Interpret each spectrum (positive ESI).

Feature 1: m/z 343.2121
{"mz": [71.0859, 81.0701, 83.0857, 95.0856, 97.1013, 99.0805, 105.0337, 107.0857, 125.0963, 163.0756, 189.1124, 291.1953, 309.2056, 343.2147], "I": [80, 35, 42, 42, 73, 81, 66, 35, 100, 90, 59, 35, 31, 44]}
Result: Ion formula probably C18H31O6+. This scan alone may not settle the call. RT = 205 s.
Peak formulas, by exact mass: m/z 71.0859 C5H11+; m/z 81.0701 C6H9+; m/z 83.0857 C6H11+; m/z 95.0856 C7H11+; m/z 97.1013 C7H13+; m/z 99.0805 C6H11O+; m/z 105.0337 C7H5O+; m/z 107.0857 C8H11+; m/z 125.0963 C8H13O+; m/z 163.0756 C10H11O2+ loss of C8H20O4; m/z 189.1124 C9H17O4+ loss of C9H14O2; m/z 343.2147 precursor

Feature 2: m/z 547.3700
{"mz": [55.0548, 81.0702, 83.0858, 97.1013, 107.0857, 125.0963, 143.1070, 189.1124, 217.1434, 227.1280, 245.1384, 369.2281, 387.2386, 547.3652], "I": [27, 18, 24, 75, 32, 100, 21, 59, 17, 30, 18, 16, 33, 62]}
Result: Fragments with one fitting formula: 107.0857 C8H11+, 97.1013 C7H13+, 83.0858 C6H11+, 81.0702 C6H9+, 55.0548 C4H7+. No confident formula. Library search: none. RT = 208 s

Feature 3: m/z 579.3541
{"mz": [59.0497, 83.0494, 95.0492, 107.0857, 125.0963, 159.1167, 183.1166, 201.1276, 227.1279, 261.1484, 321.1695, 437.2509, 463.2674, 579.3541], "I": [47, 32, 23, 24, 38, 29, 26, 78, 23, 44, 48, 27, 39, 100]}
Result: Fragments with one fitting formula: 159.1167 C12H15+, 107.0857 C8H11+, 59.0497 C3H7O+. Ranked ion formulas (unconfirmed): C32H51O9+ (score 0.31, explains 100%). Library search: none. RT = 200 s

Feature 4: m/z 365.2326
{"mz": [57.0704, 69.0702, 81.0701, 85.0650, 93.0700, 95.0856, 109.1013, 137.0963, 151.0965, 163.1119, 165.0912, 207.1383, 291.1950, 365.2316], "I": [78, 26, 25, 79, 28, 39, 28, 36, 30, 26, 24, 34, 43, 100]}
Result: Composition C21H33O5+; not identified further. This scan alone may not settle the call. RT = 205 s.
Peak formulas, by exact mass: m/z 57.0704 C4H9+; m/z 69.0702 C5H9+; m/z 81.0701 C6H9+; m/z 85.0650 C5H9O+; m/z 93.0700 C7H9+; m/z 95.0856 C7H11+; m/z 109.1013 C8H13+; m/z 137.0963 C9H13O+; m/z 151.0965 C6H15O4+; m/z 163.1119 C11H15O+; m/z 165.0912 C10H13O2+; m/z 207.1383 C13H19O2+ loss of C8H14O3; m/z 291.1950 C18H27O3+ loss of C3H6O2; m/z 365.2316 precursor

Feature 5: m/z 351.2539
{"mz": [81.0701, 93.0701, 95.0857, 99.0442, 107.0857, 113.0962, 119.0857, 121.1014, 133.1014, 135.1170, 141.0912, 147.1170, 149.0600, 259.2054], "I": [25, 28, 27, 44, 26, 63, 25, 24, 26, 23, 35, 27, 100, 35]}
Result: Likely formula C21H34O4 ([M+H]+, ion C21H35O4+). RT = 220 s.
Peak formulas, by exact mass: m/z 81.0701 C6H9+; m/z 93.0701 C7H9+; m/z 95.0857 C7H11+; m/z 99.0442 C5H7O2+; m/z 107.0857 C8H11+; m/z 113.0962 C7H13O+; m/z 119.0857 C9H11+; m/z 121.1014 C9H13+; m/z 133.1014 C10H13+; m/z 135.1170 C10H15+; m/z 141.0912 C8H13O2+; m/z 147.1170 C11H15+; m/z 149.0600 C9H9O2+; m/z 259.2054 C18H27O+ loss of C3H8O3

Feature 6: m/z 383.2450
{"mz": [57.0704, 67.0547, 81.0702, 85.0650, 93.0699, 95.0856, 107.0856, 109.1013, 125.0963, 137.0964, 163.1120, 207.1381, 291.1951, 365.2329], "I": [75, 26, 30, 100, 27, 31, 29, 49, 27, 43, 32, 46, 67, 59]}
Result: A weak lead: MG 18:4;O2, C21H34O6, [M+H]+. RT = 207 s.
Peak formulas, by exact mass: m/z 57.0704 C4H9+; m/z 67.0547 C5H7+; m/z 81.0702 C6H9+; m/z 85.0650 C5H9O+; m/z 93.0699 C7H9+; m/z 95.0856 C7H11+; m/z 107.0856 C8H11+; m/z 109.1013 C8H13+; m/z 125.0963 C8H13O+; m/z 137.0964 C9H13O+; m/z 163.1120 C11H15O+; m/z 207.1381 C13H19O2+ loss of C8H16O4; m/z 291.1951 C18H27O3+ loss of C3H8O3; m/z 365.2329 C21H33O5+ loss of H2O

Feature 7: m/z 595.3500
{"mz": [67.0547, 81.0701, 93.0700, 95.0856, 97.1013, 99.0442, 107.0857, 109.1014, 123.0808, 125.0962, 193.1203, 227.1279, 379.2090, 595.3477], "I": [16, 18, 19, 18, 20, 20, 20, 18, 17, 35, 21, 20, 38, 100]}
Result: Fragments with one fitting formula: 109.1014 C8H13+, 107.0857 C8H11+, 97.1013 C7H13+, 95.0856 C7H11+, 93.0700 C7H9+, 81.0701 C6H9+, 67.0547 C5H7+. No confident formula. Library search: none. RT = 199 s

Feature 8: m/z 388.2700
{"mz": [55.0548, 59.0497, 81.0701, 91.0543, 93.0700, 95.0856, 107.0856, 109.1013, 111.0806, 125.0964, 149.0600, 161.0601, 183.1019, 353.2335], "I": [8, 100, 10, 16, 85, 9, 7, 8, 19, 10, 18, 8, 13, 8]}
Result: Likely formula C20H34O6 ([M+NH4]+, ion C20H38NO6+). RT = 218 s.
Peak formulas, by exact mass: m/z 55.0548 C4H7+; m/z 59.0497 C3H7O+; m/z 81.0701 C6H9+; m/z 91.0543 C7H7+; m/z 93.0700 C7H9+; m/z 95.0856 C7H11+; m/z 107.0856 C8H11+; m/z 109.1013 C8H13+; m/z 111.0806 C7H11O+; m/z 125.0964 C8H13O+; m/z 149.0600 C9H9O2+; m/z 161.0601 C10H9O2+; m/z 183.1019 C10H15O3+; m/z 353.2335 C20H33O5+ loss of H2O + NH3

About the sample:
Sample origin: Homo sapiens
Mass spectrometer: Q Exactive
Time: day 4
Material: arm skin swab
Extract: ethanol-water (9:1)
Method: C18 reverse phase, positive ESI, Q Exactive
Keywords: SEED, untargeted metabolomics, fecal
MassIVE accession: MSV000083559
